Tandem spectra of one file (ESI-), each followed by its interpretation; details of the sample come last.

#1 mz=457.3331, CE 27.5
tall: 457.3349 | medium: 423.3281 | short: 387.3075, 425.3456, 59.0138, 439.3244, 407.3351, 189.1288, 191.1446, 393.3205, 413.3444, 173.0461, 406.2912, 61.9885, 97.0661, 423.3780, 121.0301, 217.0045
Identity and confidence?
Ion formula C29H45O4-; adduct and structure open.

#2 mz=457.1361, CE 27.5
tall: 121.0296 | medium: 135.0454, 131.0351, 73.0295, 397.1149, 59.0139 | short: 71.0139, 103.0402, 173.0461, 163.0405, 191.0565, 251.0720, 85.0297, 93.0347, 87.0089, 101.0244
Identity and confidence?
Precursor loses C2H4O2 to 397.1149. Formula candidates: C21H21N4O8- 0.57; C20H25O12- 0.30. The first would be C21H22N4O8 as [M-H]-. Assuming C21H21N4O8-: peaks explained: 397.1149 C19H17N4O6-, 173.0461 C7H9O5-, 135.0454 C8H7O2-, 131.0351 C5H7O4-, 121.0296 C7H5O2-, 103.0402 C4H7O3-, 73.0295 C3H5O2-, 71.0139 C3H3O2-, 59.0139 C2H3O2-. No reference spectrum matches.

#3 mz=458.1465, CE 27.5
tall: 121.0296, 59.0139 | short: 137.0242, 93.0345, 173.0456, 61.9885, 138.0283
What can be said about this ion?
Small ions: 93.0345 C6H5O-, 59.0139 C2H3O2-. Formula candidates: C23H24NO9- 0.48. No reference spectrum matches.

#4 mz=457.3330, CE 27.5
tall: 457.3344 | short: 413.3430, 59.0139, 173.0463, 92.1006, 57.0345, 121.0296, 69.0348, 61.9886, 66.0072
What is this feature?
Best ion formula, uncertain: C29H45O4-. (p = 0.88).
Peak assignments: 57.0345: C3H5O- | 59.0139: C2H3O2- | 69.0348: C4H5O- | 121.0296: C7H5O2- | 413.3430: C28H45O2- (loss of CO2) | 457.3344: C29H45O4- (precursor)

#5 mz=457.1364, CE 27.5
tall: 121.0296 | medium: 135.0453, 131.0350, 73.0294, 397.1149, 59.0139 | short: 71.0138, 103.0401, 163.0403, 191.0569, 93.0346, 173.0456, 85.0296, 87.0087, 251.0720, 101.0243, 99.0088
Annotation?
Precursor loses C2H4O2 to 397.1149. Formula candidates: C21H21N4O8- 0.57; C20H25O12- 0.36. The first would be C21H22N4O8 as [M-H]-. Assuming C21H21N4O8-: assigned ions: 397.1149 C19H17N4O6-, 135.0453 C8H7O2-, 131.0350 C5H7O4-, 121.0296 C7H5O2-, 103.0401 C4H7O3-, 73.0294 C3H5O2-, 71.0138 C3H3O2-, 59.0139 C2H3O2-. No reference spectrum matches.

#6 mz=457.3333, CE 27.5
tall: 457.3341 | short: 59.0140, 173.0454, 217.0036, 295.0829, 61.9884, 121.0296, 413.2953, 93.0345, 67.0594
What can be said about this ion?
Small ions: 93.0345 C6H5O-, 59.0140 C2H3O2-. Possible markers: 93.0345 (phenolate). Formula: undetermined. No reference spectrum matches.

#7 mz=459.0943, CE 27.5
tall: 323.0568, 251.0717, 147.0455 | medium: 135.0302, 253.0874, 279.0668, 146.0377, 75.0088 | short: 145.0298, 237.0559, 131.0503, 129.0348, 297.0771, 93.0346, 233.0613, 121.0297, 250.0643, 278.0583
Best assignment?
Formula candidates: C22H19O11- 0.52; C23H15N4O7- 0.28; C23H23O6S2- 0.19. The first would be C22H20O11 as [M-H]-. Assuming C22H19O11-: assigned ions: 323.0568 C18H11O6-, 297.0771 C17H13O5-, 279.0668 C17H11O4-, 253.0874 C16H13O3-, 251.0717 C16H11O3-, 237.0559 C15H9O3-, 233.0613 C16H9O2-, 147.0455 C9H7O2-, 145.0298 C9H5O2-, 135.0302 C4H7O5-, 131.0503 C9H7O-, 129.0348 C9H5O-, 121.0297 C7H5O2-, 93.0346 C6H5O-, 75.0088 C2H3O3-. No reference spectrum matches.

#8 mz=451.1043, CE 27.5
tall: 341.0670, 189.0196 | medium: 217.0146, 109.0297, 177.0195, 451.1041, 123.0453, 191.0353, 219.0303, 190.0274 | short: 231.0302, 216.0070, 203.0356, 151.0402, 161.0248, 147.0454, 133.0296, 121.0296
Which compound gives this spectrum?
Likely formula C24H20O9 ([M-H]-, ion C24H19O9-). Likely class: Flavonoids. (p = 1.00).
Possible structures for C24H20O9 [M-H]- (probability): Cinchonain-Ib, O=C1CC(c2ccc(O)c(O)c2)c2c(cc(O)c3c2OC(c2ccc(O)c(O)c2)C(O)C3)O1, p=0.30 | cinchonain Id, O=C1CC(c2ccc(O)c(O)c2)c2c(O)cc3c(c2O1)CC(O)C(c1ccc(O)c(O)c1)O3, p=0.21 | O=C1CC(c2ccc(O)c(O)c2)c2c(cc3c(c2O)CC(O)C(c2ccc(O)c(O)c2)O3)O1, p=0.05 | not listed, p=0.44
Peak assignments: 109.0297: C6H5O2- | 121.0296: C7H5O2- | 123.0453: C7H7O2- | 133.0296: C8H5O2- | 147.0454: C9H7O2- | 151.0402: C8H7O3- | 161.0248: C9H5O3- | 177.0195: C9H5O4- | 190.0274: C10H6O4-• | 191.0353: C10H7O4- | 203.0356: C11H7O4- | 219.0303: C11H7O5- | 231.0302: C12H7O5- | 341.0670: C18H13O7- (loss of C6H6O2) | 451.1041: C24H19O9- (precursor)

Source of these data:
Study organism: Prunus persica
Instrument: Q Exactive
Data set: Reference metabolome of Prunus persica, several tissues, redundant spectra removed
